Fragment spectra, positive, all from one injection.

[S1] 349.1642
349.1630 / 100% [C19H25O6+ precursor]
331.1906 / 40%
331.1535 / 38% [C19H23O5+ (loss of H2O)]
303.1591 / 31% [C18H23O4+ (loss of CH2O2)]
285.1485 / 27% [C18H21O3+ (loss of CH2O2 + H2O)]
243.1381 / 23% [C16H19O2+]
285.1845 / 21%
271.1332 / 21% [C17H19O3+ (loss of C2H6O3)]
313.1801 / 20%
257.1539 / 20% [C17H21O2+ (loss of C2H4O4)]
229.1223 / 19% [C15H17O2+]
313.1433 / 19% [C19H21O4+ (loss of 2 H2O)]
289.1432 / 19% [C17H21O4+ (loss of C2H4O2)]
123.0805 / 16%
239.1433 / 16% [C17H19O+]
159.1168 / 15% [C12H15+]
171.1170 / 15% [C13H15+]
201.1273 / 14% [C14H17O+]
Call: Likely formula C19H24O6 ([M+H]+, ion C19H25O6+). (p = 0.88). RT = 7.6 min

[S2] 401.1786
123.0416 / 100% [C5H8NaO2+]
137.0574 / 63% [C6H10NaO2+]
197.0787 / 38% [C8H14NaO4+]
211.0941 / 37% [C9H16NaO4+]
121.0623 / 28% [C6H10NaO+]
383.1440 / 25%
271.1146 / 25% [C11H20NaO6+]
383.1881 / 24%
179.0683 / 18% [C8H12NaO3+]
109.0649 / 15% [C7H9O+]
135.0804 / 15% [C9H11O+]
355.1917 / 15%
365.1756 / 13%
97.0649 / 13% [C6H9O+]
171.1164 / 11% [C13H15+]
99.0440 / 11% [C5H7O2+]
95.0858 / 11% [C7H11+]
123.0807 / 11%
Call: Likely formula C17H30O9 ([M+Na]+, ion C17H30NaO9+). A better scan would help confirm this. (p = 0.77). RT = 7.6 min

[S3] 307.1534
307.1522 / 100% [C17H23O5+ precursor]
289.1794 / 24%
289.1431 / 23% [C17H21O4+ (loss of H2O)]
193.0838 / 21%
261.1487 / 19% [C16H21O3+ (loss of CH2O2)]
243.1385 / 15% [C16H19O2+ (loss of CH2O2 + H2O)]
159.1168 / 14% [C12H15+]
145.1012 / 14% [C11H13+]
271.1692 / 14%
229.1226 / 14% [C15H17O2+ (loss of C2H6O3)]
247.1339 / 12% [C15H19O3+ (loss of C2H4O2)]
119.0856 / 12% [C9H11+]
173.1325 / 12% [C13H17+]
187.1118 / 12% [C13H15O+]
95.0854 / 11% [C7H11+]
173.0958 / 11% [C12H13O+]
201.1276 / 11% [C14H17O+]
261.1841 / 11%
Call: Best ion formula, uncertain: C17H23O5+. A better scan would help confirm this. (p = 0.68). RT = 7.7 min

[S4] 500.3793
117.0910 / 100% [C6H13O2+]
175.1329 / 42% [C9H19O3+]
233.1757 / 14% [C12H25O4+]
115.0754 / 13% [C6H11O2+]
97.0649 / 8% [C6H9O+]
483.3534 / 6% [C24H51O9+ (loss of NH3)]
99.0440 / 5% [C5H7O2+]
192.1378 / 4% [C12H18NO+]
101.0961 / 4% [C6H13O+]
99.0805 / 4% [C6H11O+]
121.1014 / 4% [C9H13+]
85.0285 / 4%
291.2167 / 4%
145.0495 / 4%
447.3482 / 4%
251.1861 / 4%
111.0804 / 3%
81.0701 / 3%
Call: [M+NH4]+ of C24H50O9, probably PPG (8), CC(O)COC(C)COC(C)COC(C)COC(C)COC(C)COC(C)COC(C)CO. Likely class: Organooxygen compounds. (p = 0.74). RT = 7.8 min.
Candidates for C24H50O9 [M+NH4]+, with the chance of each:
  0.74 PPG (8), CC(O)COC(C)COC(C)COC(C)COC(C)COC(C)COC(C)COC(C)CO
  0.05 OCCCOCCCOCCCOCCCOCCCOCCCOCCCOCCCO
  0.04 CC(O)COC(C)COC(C)COC(C)COCC(C)OCC(C)OCC(C)OCC(C)O
  0.17 not listed

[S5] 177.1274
177.1273 / 100% [C12H17O+ precursor]
159.0805 / 19%
159.1168 / 6% [C12H15+ (loss of H2O)]
131.0855 / 5% [C10H11+ (loss of C2H6O)]
83.0493 / 3% [C5H7O+ (loss of C7H10)]
121.0648 / 2% [C8H9O+ (loss of C4H8)]
119.0855 / 2% [C9H11+ (loss of C3H6O)]
107.0855 / 2% [C8H11+ (loss of C4H6O)]
135.1165 / 2% [C10H15+ (loss of C2H2O)]
135.0804 / 2% [C9H11O+ (loss of C3H6)]
93.0699 / 2% [C7H9+ (loss of C5H8O)]
133.1011 / 2% [C10H13+ (loss of C2H4O)]
149.0961 / 1% [C10H13O+ (loss of C2H4)]
91.0542 / 1% [C7H7+ (loss of C5H10O)]
105.0698 / 1% [C8H9+ (loss of C4H8O)]
121.1008 / 1% [C9H13+ (loss of C3H4O)]
144.0931 / 1%
117.0698 / 1% [C9H9+ (loss of C3H8O)]
Call: The ion is C12H17O+. (p = 1.00). RT = 7.9 min

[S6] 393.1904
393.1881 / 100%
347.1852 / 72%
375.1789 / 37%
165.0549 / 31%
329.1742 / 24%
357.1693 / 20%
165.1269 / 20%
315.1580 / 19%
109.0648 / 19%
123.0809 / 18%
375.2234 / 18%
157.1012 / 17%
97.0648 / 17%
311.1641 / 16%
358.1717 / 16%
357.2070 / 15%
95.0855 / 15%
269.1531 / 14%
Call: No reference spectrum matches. Formula: undetermined. Mass differences fit H2O to 375.1789, 2 H2O to 357.1693, CH2O2 to 347.1852, CH2O2 + H2O to 329.1742. Low-mass fragments fit 157.1012 C12H13+, 109.0648 C7H9O+, 97.0648 C6H9O+, 95.0855 C7H11+. RT = 7.9 min

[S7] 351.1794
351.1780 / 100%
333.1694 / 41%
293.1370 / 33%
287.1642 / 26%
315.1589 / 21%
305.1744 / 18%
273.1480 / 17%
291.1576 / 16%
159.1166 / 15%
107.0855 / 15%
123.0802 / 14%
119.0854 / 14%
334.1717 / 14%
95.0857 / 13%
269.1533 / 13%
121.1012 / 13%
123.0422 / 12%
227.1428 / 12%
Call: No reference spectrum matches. Formula: undetermined. Mass differences fit H2O to 333.1694, 2 H2O to 315.1589, CH2O2 to 305.1744, CH2O2 + H2O to 287.1642. Low-mass fragments fit 159.1166 C12H15+, 121.1012 C9H13+, 119.0854 C9H11+, 107.0855 C8H11+, 95.0857 C7H11+. RT = 7.9 min

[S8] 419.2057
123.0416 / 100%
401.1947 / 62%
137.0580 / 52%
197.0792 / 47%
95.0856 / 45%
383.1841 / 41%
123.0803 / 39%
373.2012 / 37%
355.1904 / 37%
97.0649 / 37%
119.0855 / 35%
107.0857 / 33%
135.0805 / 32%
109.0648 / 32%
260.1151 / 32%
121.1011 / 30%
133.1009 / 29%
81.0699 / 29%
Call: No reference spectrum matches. Formula candidates: C22H28N4NaO3+, score 0.12. Mass differences fit H2O to 401.1947, 2 H2O to 383.1841, CH2O2 to 373.2012, CH2O2 + H2O to 355.1904. Low-mass fragments fit 135.0805 C9H11O+, 133.1009 C10H13+, 121.1011 C9H13+, 119.0855 C9H11+, 109.0648 C7H9O+, 107.0857 C8H11+, 97.0649 C6H9O+, 95.0856 C7H11+, 81.0699 C6H9+. RT = 7.9 min

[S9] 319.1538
319.1523 / 100% [C18H23O5+ precursor]
301.1796 / 26%
301.1430 / 25% [C18H21O4+ (loss of H2O)]
273.1496 / 21%
171.1164 / 16% [C13H15+]
273.1846 / 14%
227.1432 / 14% [C16H19O+ (loss of C2H4O4)]
259.1314 / 13%
255.1380 / 13% [C17H19O2+ (loss of CH2O2 + H2O)]
231.1379 / 13% [C15H19O2+ (loss of C3H4O3)]
199.1114 / 12% [C14H15O+]
213.1278 / 12% [C15H17O+]
255.1752 / 12%
133.1011 / 11% [C10H13+]
159.1168 / 11% [C12H15+]
283.1690 / 11%
107.0856 / 10% [C8H11+]
245.1539 / 10% [C16H21O2+ (loss of C2H2O3)]
Call: The ion is C18H23O5+. (p = 1.00). RT = 8.0 min

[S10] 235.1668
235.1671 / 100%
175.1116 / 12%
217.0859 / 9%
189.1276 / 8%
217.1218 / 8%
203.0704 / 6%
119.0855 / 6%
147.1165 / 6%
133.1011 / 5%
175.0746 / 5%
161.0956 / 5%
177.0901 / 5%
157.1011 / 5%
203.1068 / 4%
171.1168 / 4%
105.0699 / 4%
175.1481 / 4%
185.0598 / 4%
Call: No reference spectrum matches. Formula: undetermined. RT = 8.0 min

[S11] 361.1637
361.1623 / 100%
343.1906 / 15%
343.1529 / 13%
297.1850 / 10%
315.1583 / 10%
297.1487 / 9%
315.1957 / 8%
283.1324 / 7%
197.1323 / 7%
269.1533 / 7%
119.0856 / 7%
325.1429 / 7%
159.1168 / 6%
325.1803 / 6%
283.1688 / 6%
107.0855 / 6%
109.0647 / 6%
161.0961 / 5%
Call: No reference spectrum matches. Formula: undetermined. Mass differences fit H2O to 343.1529, 2 H2O to 325.1429, CH2O2 to 315.1583, CH2O2 + H2O to 297.1487. Low-mass fragments fit 159.1168 C12H15+, 119.0856 C9H11+, 109.0647 C7H9O+, 107.0855 C8H11+. RT = 8.0 min

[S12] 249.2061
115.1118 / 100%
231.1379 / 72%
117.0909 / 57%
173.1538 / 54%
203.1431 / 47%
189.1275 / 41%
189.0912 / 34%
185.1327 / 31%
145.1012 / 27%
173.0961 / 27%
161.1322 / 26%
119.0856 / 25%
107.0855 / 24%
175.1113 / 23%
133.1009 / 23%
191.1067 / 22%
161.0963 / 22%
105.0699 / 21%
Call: Likely formula C13H28O4 ([M+H]+, ion C13H29O4+). RT = 8.1 min

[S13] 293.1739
293.1735 / 100% [C17H25O4+ precursor]
91.0393 / 30% [C3H7O3+]
158.0816 / 16%
275.1638 / 14% [C17H23O3+ (loss of H2O)]
99.0805 / 10% [C6H11O+]
235.0947 / 8%
247.1699 / 7% [C16H23O2+ (loss of CH2O2)]
233.1166 / 7% [C14H17O3+ (loss of C3H8O)]
159.1168 / 7% [C12H15+]
189.1275 / 7% [C13H17O+]
181.0857 / 6% [C10H13O3+]
205.1579 / 6% [C14H21O+ (loss of C3H4O3)]
173.1327 / 6% [C13H17+]
247.1332 / 5% [C15H19O3+ (loss of C2H6O)]
257.1538 / 5% [C17H21O2+ (loss of 2 H2O)]
229.1588 / 5% [C16H21O+ (loss of CH2O2 + H2O)]
123.0804 / 5%
173.0962 / 5% [C12H13O+]
Call: The ion is C17H25O4+. A better scan would help confirm this. (p = 0.91). RT = 8.1 min

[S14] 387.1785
387.1779 / 100% [C20H28NaO6+ precursor]
369.1676 / 9% [C20H26NaO5+ (loss of H2O)]
123.0419 / 7% [C5H8NaO2+]
369.2114 / 6%
341.1741 / 5%
119.0855 / 5% [C9H11+]
323.1639 / 5%
281.1536 / 4% [C19H21O2+]
123.0804 / 4%
343.1888 / 4% [C19H28NaO4+ (loss of CO2)]
95.0856 / 4% [C7H11+]
109.0649 / 4% [C7H9O+]
97.0648 / 4% [C6H9O+]
346.1707 / 4%
159.1170 / 4% [C12H15+]
107.0856 / 4% [C8H11+]
145.1009 / 3% [C11H13+]
341.2110 / 3%
Call: Likely formula C20H28O6 ([M+Na]+, ion C20H28NaO6+). (p = 0.80). RT = 8.1 min

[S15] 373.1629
373.1613 / 100% [C19H26NaO6+ precursor]
355.1900 / 14%
355.1548 / 11%
309.1851 / 7%
341.1365 / 7% [C18H22NaO5+ (loss of CH4O)]
327.1956 / 6%
327.1584 / 6%
329.2331 / 6%
244.1803 / 5%
123.0803 / 5%
97.0646 / 5% [C6H9O+]
123.0419 / 5% [C5H8NaO2+]
337.1790 / 5%
157.1011 / 5% [C12H13+]
183.1165 / 5% [C14H15+]
209.1325 / 4% [C16H17+]
107.0853 / 4% [C8H11+]
311.1985 / 4%
Call: Best ion formula, uncertain: C19H26NaO6+. This ion alone may not settle the call. (p = 0.78). RT = 8.2 min

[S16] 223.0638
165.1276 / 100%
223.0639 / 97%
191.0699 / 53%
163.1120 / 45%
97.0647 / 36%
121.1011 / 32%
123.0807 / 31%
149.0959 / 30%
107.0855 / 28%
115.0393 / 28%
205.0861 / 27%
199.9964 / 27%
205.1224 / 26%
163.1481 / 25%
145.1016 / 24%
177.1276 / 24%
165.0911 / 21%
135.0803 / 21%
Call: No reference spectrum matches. Formula: undetermined. Low-mass fragments fit 135.0803 C9H11O+, 115.0393 C5H7O3+, 107.0855 C8H11+, 97.0647 C6H9O+. RT = 8.2 min

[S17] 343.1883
343.1891 / 100% [C14H32O7P+ precursor]
243.0994 / 67% [C8H20O6P+]
98.9842 / 61% [H4O4P+]
143.0106 / 55% [C2H8O5P+]
101.0962 / 36% [C6H13O+]
83.0857 / 32% [C6H11+]
124.9999 / 20% [C2H6O4P+]
199.0730 / 19% [C6H16O5P+]
325.1796 / 13%
325.1423 / 12%
89.0598 / 11% [C4H9O2+]
123.0419 / 10%
97.0649 / 8% [C6H9O+]
123.0804 / 7%
299.1620 / 7% [C12H28O6P+ (loss of C2H4O)]
187.0367 / 7% [C4H12O6P+]
109.0648 / 7% [C7H9O+]
283.1678 / 7% [C12H28O5P+ (loss of C2H4O2)]
Call: Tentatively bis(2-butoxyethyl) 2-hydroxyethyl phosphate, CCCCOCCOP(=O)(OCCO)OCCOCCCC (C14H31O7P, [M+H]+). Likely class: Organic phosphoric acids and derivatives. (p = 0.59). RT = 8.2 min.
Candidates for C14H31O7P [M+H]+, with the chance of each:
  0.59 bis(2-butoxyethyl) 2-hydroxyethyl phosphate, CCCCOCCOP(=O)(OCCO)OCCOCCCC
  0.05 CCCCOCCOCCOP(=O)(O)OCCOCCCC (in silico)
  0.36 not listed

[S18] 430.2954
430.2946 / 100% [C26H40NO4+ precursor]
96.0809 / 88% [C6H10N+]
112.0758 / 63% [C6H10NO+]
238.1155 / 49%
237.1121 / 38% [C13H17O4+]
210.1208 / 26%
109.0651 / 24% [C7H9O+]
93.0698 / 23% [C7H9+]
412.2441 / 22%
209.1167 / 22% [C12H17O3+]
294.1771 / 22%
389.1946 / 18%
123.0805 / 18%
95.0856 / 16% [C7H11+]
95.0493 / 16% [C6H7O+]
119.0856 / 16% [C9H11+]
395.1830 / 16%
121.0647 / 15% [C8H9O+]
Call: The ion is C26H40NO4+. A better scan would help confirm this. (p = 0.95). RT = 8.2 min

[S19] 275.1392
105.0336 / 100% [C7H5O+]
191.0702 / 7% [C11H11O3+ (loss of C4H8N2)]
125.1074 / 5% [C7H13N2+]
257.1526 / 5%
257.1170 / 4%
229.1585 / 4%
229.1238 / 4%
95.0492 / 4%
215.1071 / 3%
187.1116 / 3%
126.0917 / 3%
Call: Likely formula C15H18N2O3 ([M+H]+, ion C15H19N2O3+). This ion alone may not settle the call. (p = 0.85). RT = 8.3 min

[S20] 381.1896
209.0788 / 100% [C9H14NaO4+]
364.1831 / 100%
123.0808 / 85%
346.1730 / 82%
193.0849 / 81%
123.0418 / 80% [C5H8NaO2+]
345.1703 / 60%
121.1013 / 58% [C9H13+]
318.1779 / 58%
173.0961 / 56% [C12H13O+]
97.0649 / 55% [C6H9O+]
195.1000 / 55% [C9H16NaO3+]
163.0738 / 53% [C8H12NaO2+]
177.0903 / 44% [C11H13O2+]
237.1106 / 44% [C11H18NaO4+]
257.1537 / 44% [C17H21O2+]
137.0581 / 43% [C6H10NaO2+]
99.0441 / 40% [C5H7O2+]
Call: Likely formula C18H30O7 ([M+Na]+, ion C18H30NaO7+). A better scan would help confirm this. (p = 0.84). RT = 8.3 min

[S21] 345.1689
345.1686 / 100% [C20H25O5+ precursor]
123.0417 / 19%
327.1601 / 13% [C20H23O4+ (loss of H2O)]
197.0790 / 12%
137.0578 / 10%
299.1650 / 10% [C19H23O3+ (loss of CH2O2)]
327.1971 / 7%
285.1500 / 7%
281.1542 / 7% [C19H21O2+ (loss of CH2O2 + H2O)]
271.1137 / 6%
309.1485 / 6% [C20H21O3+ (loss of 2 H2O)]
253.1597 / 5% [C18H21O+ (loss of C2H4O4)]
301.1790 / 5% [C19H25O3+ (loss of CO2)]
97.0650 / 5% [C6H9O+]
123.0809 / 5%
109.0651 / 4% [C7H9O+]
299.2021 / 4%
179.0688 / 4%
Call: Best ion formula, uncertain: C20H25O5+. (p = 0.63). RT = 8.3 min

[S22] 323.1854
323.1844 / 100% [C18H27O5+ precursor]
305.1743 / 85% [C18H25O4+ (loss of H2O)]
265.1044 / 71%
261.1851 / 59% [C17H25O2+ (loss of CH2O3)]
259.1699 / 42% [C17H23O2+ (loss of CH2O2 + H2O)]
245.1539 / 35% [C16H21O2+ (loss of C2H6O3)]
187.1120 / 34% [C13H15O+]
235.1311 / 34%
287.1645 / 33% [C18H23O3+ (loss of 2 H2O)]
121.1013 / 29% [C9H13+]
217.1224 / 27% [C14H17O2+]
277.1802 / 27% [C17H25O3+ (loss of CH2O2)]
109.0648 / 25% [C7H9O+]
282.2055 / 25%
95.0855 / 24% [C7H11+]
177.0903 / 23% [C11H13O2+]
306.1778 / 23%
209.0784 / 22%
Call: Likely formula C18H26O5 ([M+H]+, ion C18H27O5+). (p = 0.83). RT = 8.3 min.
Candidates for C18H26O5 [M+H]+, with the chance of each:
  0.21 C=CCCC1C(=O)OC2OC3(C)CCC4C(C)CCC1C24OO3
  0.04 C=C1COC2OC3OC4(C)CCC5C(C)CCC(C12C)C35OO4
  0.75 not listed

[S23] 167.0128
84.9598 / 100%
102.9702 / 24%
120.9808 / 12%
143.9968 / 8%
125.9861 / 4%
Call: Likely inorganic or metal-containing ion. (p = 0.80). RT = 8.3 min

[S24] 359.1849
359.1835 / 100% [C21H27O5+ precursor]
341.1771 / 20%
123.0417 / 18%
313.1805 / 9% [C20H25O3+ (loss of CH2O2)]
295.1693 / 9% [C20H23O2+ (loss of CH2O2 + H2O)]
299.1638 / 8% [C19H23O3+ (loss of C2H4O2)]
95.0854 / 8% [C7H11+]
97.0648 / 7% [C6H9O+]
137.0577 / 7%
327.1218 / 7%
313.1420 / 7%
239.1434 / 6% [C17H19O+]
119.0854 / 6% [C9H11+]
197.0786 / 6%
91.0574 / 6%
327.1601 / 6% [C20H23O4+ (loss of CH4O)]
281.1543 / 6% [C19H21O2+ (loss of C2H6O3)]
195.1168 / 6% [C15H15+]
Call: Best ion formula, uncertain: C21H27O5+. (p = 0.90). RT = 8.4 min

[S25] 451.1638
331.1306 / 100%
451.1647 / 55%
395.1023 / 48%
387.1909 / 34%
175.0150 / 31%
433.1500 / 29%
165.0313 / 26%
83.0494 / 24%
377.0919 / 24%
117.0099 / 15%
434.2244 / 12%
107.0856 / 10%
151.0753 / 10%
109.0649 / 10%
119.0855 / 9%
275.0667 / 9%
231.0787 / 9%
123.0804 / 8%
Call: Best ion formula, uncertain: C19H33O8P2+. RT = 8.4 min

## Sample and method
Source given for the study: environmental samples
Acquired on: Q Exactive
Material: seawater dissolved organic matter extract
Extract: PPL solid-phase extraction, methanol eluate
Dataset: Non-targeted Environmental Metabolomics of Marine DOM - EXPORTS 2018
